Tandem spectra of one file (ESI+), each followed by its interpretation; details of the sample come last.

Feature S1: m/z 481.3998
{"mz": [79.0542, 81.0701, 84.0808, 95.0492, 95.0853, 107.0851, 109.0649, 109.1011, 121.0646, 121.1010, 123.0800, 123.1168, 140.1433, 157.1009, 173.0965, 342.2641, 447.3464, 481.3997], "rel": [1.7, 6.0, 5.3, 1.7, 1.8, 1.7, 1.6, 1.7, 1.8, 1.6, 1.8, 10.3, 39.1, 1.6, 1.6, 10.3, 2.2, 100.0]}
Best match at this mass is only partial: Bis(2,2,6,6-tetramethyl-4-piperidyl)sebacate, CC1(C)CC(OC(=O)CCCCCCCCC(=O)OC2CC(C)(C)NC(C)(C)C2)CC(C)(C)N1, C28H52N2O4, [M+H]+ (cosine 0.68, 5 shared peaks). No confident formula. By mass alone: 140.1433 C9H18N+, 123.1168 C9H15+, 84.0808 C5H10N+, 81.0701 C6H9+. Retention time: 6.1 min.

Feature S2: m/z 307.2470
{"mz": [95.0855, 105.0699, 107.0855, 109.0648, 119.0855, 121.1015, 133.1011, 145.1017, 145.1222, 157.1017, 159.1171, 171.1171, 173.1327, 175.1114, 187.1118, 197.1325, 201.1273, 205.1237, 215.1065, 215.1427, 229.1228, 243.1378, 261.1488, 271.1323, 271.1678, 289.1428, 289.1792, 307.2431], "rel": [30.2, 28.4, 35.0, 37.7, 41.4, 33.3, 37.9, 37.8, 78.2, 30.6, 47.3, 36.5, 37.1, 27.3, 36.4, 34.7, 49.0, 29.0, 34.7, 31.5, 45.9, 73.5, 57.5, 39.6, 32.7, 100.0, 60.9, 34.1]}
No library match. No confident formula. By mass alone: 133.1011 C10H13+, 121.1015 C9H13+, 119.0855 C9H11+, 107.0855 C8H11+, 105.0699 C8H9+, 95.0855 C7H11+. Retention time: 6.1 min.

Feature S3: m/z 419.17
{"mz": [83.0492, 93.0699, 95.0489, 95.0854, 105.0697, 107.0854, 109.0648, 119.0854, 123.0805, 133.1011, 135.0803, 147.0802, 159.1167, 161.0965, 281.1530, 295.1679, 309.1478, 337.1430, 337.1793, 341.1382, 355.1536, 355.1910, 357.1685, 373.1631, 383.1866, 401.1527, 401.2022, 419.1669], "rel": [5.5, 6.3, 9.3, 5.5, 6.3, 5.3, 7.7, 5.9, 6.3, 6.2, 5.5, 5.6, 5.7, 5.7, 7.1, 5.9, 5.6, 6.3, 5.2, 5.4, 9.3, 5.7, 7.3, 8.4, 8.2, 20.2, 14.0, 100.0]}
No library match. No confident formula. By mass alone: 159.1167 C12H15+, 133.1011 C10H13+, 123.0805 C8H11O+, 119.0854 C9H11+, 109.0648 C7H9O+, 107.0854 C8H11+, 105.0697 C8H9+, 95.0854 C7H11+, 93.0699 C7H9+, 83.0492 C5H7O+. Retention time: 6.1 min.

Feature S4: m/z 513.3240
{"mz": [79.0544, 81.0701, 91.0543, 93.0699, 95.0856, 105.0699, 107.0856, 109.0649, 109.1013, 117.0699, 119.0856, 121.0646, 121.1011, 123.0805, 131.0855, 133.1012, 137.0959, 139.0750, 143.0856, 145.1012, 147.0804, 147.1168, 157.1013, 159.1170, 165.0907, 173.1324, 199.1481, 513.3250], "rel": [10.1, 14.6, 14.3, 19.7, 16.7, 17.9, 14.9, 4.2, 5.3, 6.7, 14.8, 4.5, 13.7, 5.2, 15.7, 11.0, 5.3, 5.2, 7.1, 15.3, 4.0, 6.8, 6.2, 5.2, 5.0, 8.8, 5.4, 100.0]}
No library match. No confident formula. By mass alone: 173.1324 C13H17+, 159.1170 C12H15+, 157.1013 C12H13+, 147.1168 C11H15+, 145.1012 C11H13+, 143.0856 C11H11+, 133.1012 C10H13+, 131.0855 C10H11+, 123.0805 C8H11O+, 121.1011 C9H13+, 119.0856 C9H11+, 117.0699 C9H9+, 109.1013 C8H13+, 109.0649 C7H9O+, 107.0856 C8H11+, 105.0699 C8H9+, 95.0856 C7H11+, 93.0699 C7H9+, 91.0543 C7H7+, 81.0701 C6H9+, 79.0544 C6H7+. Retention time: 6.1 min.

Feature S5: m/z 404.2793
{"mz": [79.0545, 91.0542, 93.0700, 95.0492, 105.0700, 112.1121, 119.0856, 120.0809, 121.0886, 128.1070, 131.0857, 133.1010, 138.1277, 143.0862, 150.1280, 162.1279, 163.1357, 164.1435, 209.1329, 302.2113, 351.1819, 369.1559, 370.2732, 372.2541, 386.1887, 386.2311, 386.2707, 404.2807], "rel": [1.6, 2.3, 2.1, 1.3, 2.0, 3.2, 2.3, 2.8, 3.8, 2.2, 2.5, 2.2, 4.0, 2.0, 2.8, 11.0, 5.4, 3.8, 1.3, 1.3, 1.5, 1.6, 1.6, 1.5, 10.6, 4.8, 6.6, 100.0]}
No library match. No confident formula. By mass alone: 164.1435 C11H18N+, 162.1279 C11H16N+, 150.1280 C10H16N+, 143.0862 C11H11+, 138.1277 C9H16N+, 133.1010 C10H13+, 131.0857 C10H11+, 128.1070 C7H14NO+, 120.0809 C8H10N+, 119.0856 C9H11+, 112.1121 C7H14N+, 105.0700 C8H9+, 95.0492 C6H7O+, 93.0700 C7H9+, 91.0542 C7H7+, 79.0545 C6H7+. Retention time: 6.1 min.

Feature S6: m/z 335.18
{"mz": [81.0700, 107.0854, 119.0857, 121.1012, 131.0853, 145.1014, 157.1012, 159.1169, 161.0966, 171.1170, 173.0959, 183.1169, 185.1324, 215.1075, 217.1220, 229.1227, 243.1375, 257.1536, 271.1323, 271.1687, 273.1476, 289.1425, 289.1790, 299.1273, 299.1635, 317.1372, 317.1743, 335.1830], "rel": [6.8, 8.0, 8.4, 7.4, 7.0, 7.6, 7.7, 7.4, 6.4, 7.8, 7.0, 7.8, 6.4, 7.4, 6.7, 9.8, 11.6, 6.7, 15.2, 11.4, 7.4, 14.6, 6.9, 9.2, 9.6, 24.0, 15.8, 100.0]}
Probably not a sample metabolite as such: calcium adduct ion, CaC14H33NO3S+. Estimated probability 0.58. Retention time: 6.2 min.

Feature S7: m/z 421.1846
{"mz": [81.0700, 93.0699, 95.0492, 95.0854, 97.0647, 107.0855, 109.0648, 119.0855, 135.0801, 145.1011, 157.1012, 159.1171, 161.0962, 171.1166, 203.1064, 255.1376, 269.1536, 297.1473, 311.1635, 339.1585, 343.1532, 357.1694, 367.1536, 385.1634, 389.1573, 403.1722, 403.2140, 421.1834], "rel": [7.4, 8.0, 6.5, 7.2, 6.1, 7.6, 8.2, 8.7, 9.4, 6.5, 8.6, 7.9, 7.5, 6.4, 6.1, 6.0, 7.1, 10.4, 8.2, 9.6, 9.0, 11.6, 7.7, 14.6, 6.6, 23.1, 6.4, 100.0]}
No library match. No confident formula. By mass alone: 171.1166 C13H15+, 159.1171 C12H15+, 157.1012 C12H13+, 145.1011 C11H13+, 119.0855 C9H11+, 109.0648 C7H9O+, 107.0855 C8H11+, 95.0854 C7H11+, 95.0492 C6H7O+, 93.0699 C7H9+, 81.0700 C6H9+. Retention time: 6.2 min.

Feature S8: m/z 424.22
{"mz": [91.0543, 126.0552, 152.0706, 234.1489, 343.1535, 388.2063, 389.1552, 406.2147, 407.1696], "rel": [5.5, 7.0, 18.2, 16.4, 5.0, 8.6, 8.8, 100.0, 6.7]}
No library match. No confident formula. By mass alone: 152.0706 C8H10NO2+, 126.0552 C6H8NO2+, 91.0543 C7H7+. Retention time: 6.2 min.

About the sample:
Source given for the study: environmental samples
MS platform: Q Exactive
Run details: extract: PPL solid phase extraction; setting: coral reef; material: coral reef seawater dissolved organic matter
Dataset: Coral Reef DOM - HRAMP
Repository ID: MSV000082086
